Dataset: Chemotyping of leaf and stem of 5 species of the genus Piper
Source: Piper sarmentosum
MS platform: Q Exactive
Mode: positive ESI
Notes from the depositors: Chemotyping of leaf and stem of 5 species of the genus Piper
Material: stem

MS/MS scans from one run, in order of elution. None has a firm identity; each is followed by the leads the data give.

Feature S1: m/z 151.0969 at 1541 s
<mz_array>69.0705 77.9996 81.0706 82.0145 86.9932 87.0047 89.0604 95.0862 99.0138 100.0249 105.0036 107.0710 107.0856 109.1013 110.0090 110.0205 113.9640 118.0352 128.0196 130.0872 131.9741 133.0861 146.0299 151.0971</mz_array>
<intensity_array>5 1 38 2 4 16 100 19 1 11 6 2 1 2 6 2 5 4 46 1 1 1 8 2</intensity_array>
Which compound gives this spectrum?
[M+H]+ of C6H14O4, probably Triethylene glycol, OCCOCCOCCO.

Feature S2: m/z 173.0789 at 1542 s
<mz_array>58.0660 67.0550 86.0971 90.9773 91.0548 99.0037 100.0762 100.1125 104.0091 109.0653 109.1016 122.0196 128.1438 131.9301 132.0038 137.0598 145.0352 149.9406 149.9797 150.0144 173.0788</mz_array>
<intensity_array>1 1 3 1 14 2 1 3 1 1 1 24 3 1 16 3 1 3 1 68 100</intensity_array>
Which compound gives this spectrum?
Ion formula C6H14NaO4+; adduct and structure open. Another ion of the same compound would help confirm this. Much of the strong signal is not assigned to this ion.

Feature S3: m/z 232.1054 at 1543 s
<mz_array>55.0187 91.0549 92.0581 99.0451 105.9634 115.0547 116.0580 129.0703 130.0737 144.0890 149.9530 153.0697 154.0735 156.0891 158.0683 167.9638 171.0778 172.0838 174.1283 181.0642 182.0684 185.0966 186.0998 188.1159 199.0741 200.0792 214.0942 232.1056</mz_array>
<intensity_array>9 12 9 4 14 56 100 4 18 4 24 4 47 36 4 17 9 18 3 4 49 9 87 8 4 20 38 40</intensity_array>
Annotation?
Ion formula C14H15O3+; adduct and structure open. The selected precursor is its M+1 isotope peak.

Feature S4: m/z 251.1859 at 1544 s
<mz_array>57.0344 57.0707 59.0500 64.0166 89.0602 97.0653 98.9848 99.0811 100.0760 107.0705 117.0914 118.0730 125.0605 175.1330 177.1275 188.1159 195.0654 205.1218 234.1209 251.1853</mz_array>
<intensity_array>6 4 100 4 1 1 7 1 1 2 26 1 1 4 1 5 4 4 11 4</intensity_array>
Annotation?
Tentatively Tetrapropylene glycol, CC(O)COC(C)COC(C)COC(C)CO or a related isomer (C12H26O5, [M+H]+).
Fragment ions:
57.0344 C3H5O+
59.0500 C3H7O+
117.0914 C6H13O2+
251.1853 precursor
Candidates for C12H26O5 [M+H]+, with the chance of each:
Tetrapropylene glycol, CC(O)COC(C)COC(C)COC(C)CO: 47%
CC(O)COCC(C)OC(C)COCC(C)O: 7%
1-[2-[2-(2-hydroxypropoxy)propoxy]propoxy]propan-2-ol, CC(O)COCC(C)OCC(C)OCC(C)O: 6%
3-[3-[3-(3-hydroxypropoxy)propoxy]propoxy]propan-1-ol, OCCCOCCCOCCCOCCCO: 4%
other: 36%

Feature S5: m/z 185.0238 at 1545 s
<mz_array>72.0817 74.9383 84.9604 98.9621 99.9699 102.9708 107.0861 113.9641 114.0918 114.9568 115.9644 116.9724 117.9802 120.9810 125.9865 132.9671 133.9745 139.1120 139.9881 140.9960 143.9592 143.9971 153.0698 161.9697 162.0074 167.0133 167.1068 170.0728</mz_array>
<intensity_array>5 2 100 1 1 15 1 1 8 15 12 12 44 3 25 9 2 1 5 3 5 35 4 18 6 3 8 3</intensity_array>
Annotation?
Likely inorganic or metal-containing ion.

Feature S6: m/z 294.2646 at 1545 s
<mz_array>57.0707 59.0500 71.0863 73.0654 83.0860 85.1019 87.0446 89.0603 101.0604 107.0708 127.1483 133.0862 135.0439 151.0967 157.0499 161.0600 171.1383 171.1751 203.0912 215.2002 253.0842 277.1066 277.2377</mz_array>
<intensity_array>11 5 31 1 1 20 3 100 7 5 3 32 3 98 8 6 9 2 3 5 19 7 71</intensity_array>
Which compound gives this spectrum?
[M+NH4]+ of C15H32O4; best candidate, uncertain: 2-[2-(2-nonoxyethoxy)ethoxy]ethanol, CCCCCCCCCOCCOCCOCCO. Class: Organooxygen compounds.
Fragment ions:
57.0707 C4H9+
59.0500 C3H7O+
71.0863 C5H11+
85.1019 C6H13+
101.0604 C5H9O2+
107.0708 C4H11O3+
151.0967 C6H15O4+
215.2002 C13H27O2+ (loss of C2H9NO2)
277.2377 C15H33O4+ (loss of NH3)
Candidates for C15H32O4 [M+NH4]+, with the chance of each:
2-[2-(2-nonoxyethoxy)ethoxy]ethanol, CCCCCCCCCOCCOCCOCCO: 64%
2-[2-[2-(7-methyloctoxy)ethoxy]ethoxy]ethanol, CC(C)CCCCCCOCCOCCOCCO: 4%
other: 32%

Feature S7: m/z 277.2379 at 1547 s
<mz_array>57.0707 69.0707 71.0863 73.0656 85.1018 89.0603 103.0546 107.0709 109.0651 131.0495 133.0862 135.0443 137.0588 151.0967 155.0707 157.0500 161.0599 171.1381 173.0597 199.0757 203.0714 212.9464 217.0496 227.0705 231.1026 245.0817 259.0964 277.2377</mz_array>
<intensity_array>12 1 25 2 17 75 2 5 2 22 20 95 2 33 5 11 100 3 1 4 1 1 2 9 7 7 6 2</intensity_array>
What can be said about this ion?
Ion formula C15H33O4+; adduct and structure open. A better scan would help confirm this.

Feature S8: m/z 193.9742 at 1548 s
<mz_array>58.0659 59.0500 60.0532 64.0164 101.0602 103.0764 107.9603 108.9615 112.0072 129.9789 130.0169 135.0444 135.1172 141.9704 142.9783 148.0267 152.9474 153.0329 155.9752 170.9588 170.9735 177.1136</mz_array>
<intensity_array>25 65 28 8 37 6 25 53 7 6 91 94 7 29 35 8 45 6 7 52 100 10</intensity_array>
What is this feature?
No confident match or formula.

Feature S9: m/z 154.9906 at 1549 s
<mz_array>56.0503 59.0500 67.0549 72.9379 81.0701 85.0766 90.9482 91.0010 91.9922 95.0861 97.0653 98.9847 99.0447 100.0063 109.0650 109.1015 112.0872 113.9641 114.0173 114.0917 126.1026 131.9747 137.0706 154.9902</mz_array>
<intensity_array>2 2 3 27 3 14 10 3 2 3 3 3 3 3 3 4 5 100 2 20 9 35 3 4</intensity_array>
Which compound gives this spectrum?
Likely iron adduct ion: FeC4H7N2O+.

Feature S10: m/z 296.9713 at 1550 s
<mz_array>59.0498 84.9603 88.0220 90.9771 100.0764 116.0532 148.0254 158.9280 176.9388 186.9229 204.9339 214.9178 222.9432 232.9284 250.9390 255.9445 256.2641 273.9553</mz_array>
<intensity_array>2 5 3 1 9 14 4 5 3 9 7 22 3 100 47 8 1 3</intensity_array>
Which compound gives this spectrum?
Likely inorganic or metal-containing ion.

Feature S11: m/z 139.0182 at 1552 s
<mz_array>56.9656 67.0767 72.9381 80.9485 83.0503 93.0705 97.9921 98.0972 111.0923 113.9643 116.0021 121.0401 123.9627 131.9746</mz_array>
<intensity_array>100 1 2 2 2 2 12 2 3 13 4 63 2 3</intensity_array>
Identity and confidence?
Likely calcium adduct ion: CaC4H7N2O+.

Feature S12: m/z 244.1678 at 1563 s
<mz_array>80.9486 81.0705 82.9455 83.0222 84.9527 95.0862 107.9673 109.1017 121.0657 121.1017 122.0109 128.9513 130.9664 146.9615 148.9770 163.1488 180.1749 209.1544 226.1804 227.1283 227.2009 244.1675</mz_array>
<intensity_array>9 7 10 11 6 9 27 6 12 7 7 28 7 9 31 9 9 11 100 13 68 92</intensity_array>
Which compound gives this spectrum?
Ion formula C14H23NNaO+; adduct and structure open. Another ion of the same compound would help confirm this. Much of the strong signal is not assigned to this ion.

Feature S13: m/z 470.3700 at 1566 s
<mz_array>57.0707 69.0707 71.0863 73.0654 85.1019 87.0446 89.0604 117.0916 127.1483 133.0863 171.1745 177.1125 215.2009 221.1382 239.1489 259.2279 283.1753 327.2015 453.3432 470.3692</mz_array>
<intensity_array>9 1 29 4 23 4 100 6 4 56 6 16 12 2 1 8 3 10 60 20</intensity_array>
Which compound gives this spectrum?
[M+NH4]+ of C23H48O8; best candidate, uncertain: CCCCCCCCCOCCOCCOCCOCCOCCOCCOCCO.
Fragment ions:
57.0707 C4H9+
71.0863 C5H11+
85.1019 C6H13+
89.0604 C4H9O2+
117.0916 C6H13O2+
127.1483 C9H19+
133.0863 C6H13O3+
171.1745 C11H23O+
177.1125 C8H17O4+
215.2009 C13H27O2+
327.2015 C14H31O8+
453.3432 C23H49O8+ (loss of NH3)
470.3692 precursor
Candidates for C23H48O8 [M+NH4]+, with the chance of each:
CCCCCCCCCOCCOCCOCCOCCOCCOCCOCCO: 61%
other: 39%

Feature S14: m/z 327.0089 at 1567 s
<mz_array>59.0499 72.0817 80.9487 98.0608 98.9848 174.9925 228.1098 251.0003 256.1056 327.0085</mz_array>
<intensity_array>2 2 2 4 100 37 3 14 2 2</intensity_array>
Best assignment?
Tentative composition C9H19Cl3O4P+.

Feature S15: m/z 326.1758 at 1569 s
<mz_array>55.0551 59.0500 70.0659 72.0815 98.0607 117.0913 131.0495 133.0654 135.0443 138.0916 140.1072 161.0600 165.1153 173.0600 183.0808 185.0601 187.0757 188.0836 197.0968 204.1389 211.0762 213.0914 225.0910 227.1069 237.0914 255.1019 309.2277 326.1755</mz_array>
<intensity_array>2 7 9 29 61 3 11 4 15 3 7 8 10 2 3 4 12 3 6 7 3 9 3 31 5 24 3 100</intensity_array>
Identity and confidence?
Tentatively O=C(C=CC=CCCC=Cc1ccc2c(c1)OCO2)N1CCCC1 or a related isomer (C20H23NO3, [M+H]+). Class: Benzodioxoles.
Fragment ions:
55.0551 C4H7+
59.0500 C3H7O+
70.0659 C4H8N+
72.0815 C4H10N+
98.0607 C5H8NO+
117.0913 C6H13O2+
131.0495 C9H7O+
133.0654 C9H9O+
135.0443 C8H7O2+
138.0916 C8H12NO+
140.1072 C8H14NO+
161.0600 C10H9O2+
165.1153 C10H15NO+•
173.0600 C11H9O2+
183.0808 C13H11O+
185.0601 C12H9O2+
187.0757 C12H11O2+
197.0968 C14H13O+
204.1389 C13H18NO+
211.0762 C14H11O2+
213.0914 C14H13O2+
225.0910 C15H13O2+
227.1069 C15H15O2+ (loss of C5H9NO)
237.0914 C16H13O2+ (loss of C4H11NO)
255.1019 C16H15O3+ (loss of C4H9N)
326.1755 precursor
Candidates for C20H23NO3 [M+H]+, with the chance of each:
O=C(C=CC=CCCC=Cc1ccc2c(c1)OCO2)N1CCCC1: 30%
other: 70%

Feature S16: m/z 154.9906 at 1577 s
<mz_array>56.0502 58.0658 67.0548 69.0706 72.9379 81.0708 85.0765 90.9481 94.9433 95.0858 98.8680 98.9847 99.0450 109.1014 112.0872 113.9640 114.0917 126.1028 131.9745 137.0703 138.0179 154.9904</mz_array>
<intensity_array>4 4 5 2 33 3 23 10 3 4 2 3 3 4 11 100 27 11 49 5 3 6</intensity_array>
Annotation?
Likely iron adduct ion: FeC4H7N2O+.

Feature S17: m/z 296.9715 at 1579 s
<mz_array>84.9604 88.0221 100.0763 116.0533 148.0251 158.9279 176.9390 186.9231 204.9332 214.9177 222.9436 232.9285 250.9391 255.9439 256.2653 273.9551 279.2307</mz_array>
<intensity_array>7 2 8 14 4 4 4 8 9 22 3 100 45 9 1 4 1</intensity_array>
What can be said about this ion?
Likely inorganic or metal-containing ion.

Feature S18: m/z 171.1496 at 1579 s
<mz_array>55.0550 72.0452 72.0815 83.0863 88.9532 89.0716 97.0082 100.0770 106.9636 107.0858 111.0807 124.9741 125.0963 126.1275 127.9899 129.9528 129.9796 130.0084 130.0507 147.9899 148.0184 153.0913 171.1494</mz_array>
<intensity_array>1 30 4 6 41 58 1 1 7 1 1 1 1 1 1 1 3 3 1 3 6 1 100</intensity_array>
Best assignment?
[M+H]+ of C9H18N2O; best candidate, uncertain: 3-Cyclohexyl-1,1-dimethylurea, CN(C)C(=O)NC1CCCCC1.
Fragment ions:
72.0452 C3H6NO+ (loss of C6H13N)
72.0815 C4H10N+ (loss of C5H9NO)
83.0863 C6H11+ (loss of C3H8N2O)
89.0716 C3H9N2O+ (loss of C6H10)
171.1494 precursor
Candidates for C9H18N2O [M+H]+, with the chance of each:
3-Cyclohexyl-1,1-dimethylurea, CN(C)C(=O)NC1CCCCC1: 52%
other: 48%

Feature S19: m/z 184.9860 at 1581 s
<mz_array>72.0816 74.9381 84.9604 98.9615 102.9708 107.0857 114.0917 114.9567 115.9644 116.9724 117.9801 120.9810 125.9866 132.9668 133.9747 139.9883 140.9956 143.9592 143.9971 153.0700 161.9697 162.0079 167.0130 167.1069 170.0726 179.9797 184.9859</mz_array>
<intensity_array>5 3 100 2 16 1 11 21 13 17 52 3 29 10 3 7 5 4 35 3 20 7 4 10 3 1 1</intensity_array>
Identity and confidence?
Likely inorganic or metal-containing ion.
